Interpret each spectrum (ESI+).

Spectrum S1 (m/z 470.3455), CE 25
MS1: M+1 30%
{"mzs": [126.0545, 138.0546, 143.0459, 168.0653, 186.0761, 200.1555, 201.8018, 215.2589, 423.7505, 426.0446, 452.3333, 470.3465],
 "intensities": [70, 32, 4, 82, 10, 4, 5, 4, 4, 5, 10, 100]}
Neutral losses: H2O to 452.3333. Retention 23.9 min.

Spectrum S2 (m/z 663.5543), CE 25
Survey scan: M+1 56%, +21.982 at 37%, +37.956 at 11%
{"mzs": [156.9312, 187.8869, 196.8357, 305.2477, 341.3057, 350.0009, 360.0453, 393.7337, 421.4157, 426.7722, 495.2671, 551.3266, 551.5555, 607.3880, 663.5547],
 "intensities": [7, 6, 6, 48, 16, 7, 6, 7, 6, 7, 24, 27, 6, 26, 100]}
Ion formula probably C41H75O6+. Retention 21.6 min.

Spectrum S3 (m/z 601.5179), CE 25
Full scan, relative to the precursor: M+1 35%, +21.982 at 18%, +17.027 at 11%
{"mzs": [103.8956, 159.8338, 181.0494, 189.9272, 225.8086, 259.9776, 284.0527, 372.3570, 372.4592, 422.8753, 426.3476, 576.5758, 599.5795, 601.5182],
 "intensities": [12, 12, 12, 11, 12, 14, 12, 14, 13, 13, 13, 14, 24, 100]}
Likely inorganic or metal-containing ion. Retention 20.8 min.

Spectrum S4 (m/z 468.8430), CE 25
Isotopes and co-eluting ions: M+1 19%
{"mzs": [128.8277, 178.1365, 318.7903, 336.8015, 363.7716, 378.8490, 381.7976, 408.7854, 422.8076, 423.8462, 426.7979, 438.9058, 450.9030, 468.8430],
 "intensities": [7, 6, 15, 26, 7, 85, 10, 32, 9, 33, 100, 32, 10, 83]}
Likely inorganic or metal-containing ion. Retention 31.4 min.

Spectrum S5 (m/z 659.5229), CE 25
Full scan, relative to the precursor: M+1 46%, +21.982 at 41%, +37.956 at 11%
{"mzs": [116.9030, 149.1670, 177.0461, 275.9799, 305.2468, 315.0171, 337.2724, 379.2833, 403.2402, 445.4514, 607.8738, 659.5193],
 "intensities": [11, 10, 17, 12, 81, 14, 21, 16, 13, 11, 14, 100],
 "ann": ["", "", "", "", "C20H33O2+", "", "C21H37O3+", "C23H39O4+", "", "", "", "C41H71O6+ (precursor)"]}
Ion formula probably C41H71O6+. Retention 19.6 min.

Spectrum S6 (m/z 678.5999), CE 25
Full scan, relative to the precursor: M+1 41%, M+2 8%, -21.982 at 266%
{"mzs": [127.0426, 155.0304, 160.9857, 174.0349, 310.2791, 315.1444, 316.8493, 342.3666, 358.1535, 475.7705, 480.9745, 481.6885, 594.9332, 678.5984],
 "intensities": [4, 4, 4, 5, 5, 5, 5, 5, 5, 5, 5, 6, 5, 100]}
Ion formula probably C40H81NNaO5+. Another ion of the same compound would help confirm this. Retention 21.6 min.

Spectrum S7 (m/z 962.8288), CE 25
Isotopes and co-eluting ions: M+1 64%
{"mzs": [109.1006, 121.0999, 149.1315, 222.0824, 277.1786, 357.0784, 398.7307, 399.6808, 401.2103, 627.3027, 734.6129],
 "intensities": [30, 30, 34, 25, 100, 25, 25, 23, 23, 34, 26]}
Not annotated. Retention 28.4 min.

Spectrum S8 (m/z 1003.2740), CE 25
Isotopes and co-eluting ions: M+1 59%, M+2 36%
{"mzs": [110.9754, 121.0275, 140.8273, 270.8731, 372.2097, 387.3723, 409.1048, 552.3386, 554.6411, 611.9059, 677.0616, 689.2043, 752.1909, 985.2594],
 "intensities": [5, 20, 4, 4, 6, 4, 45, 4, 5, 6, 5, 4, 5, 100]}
Neutral losses: H2O to 985.2594. Retention 30.2 min.

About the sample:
Source: Hevea collina
Instrument: Thermo LTQ XL
Sample metadata: material: latex; method: positive mode, reversed phase C18; species: H. collina; chromatography: Reversed phase; CERI L-column3 C18 Metal-Free column (100 x 2mm, 2µm); sample source: Latex
Data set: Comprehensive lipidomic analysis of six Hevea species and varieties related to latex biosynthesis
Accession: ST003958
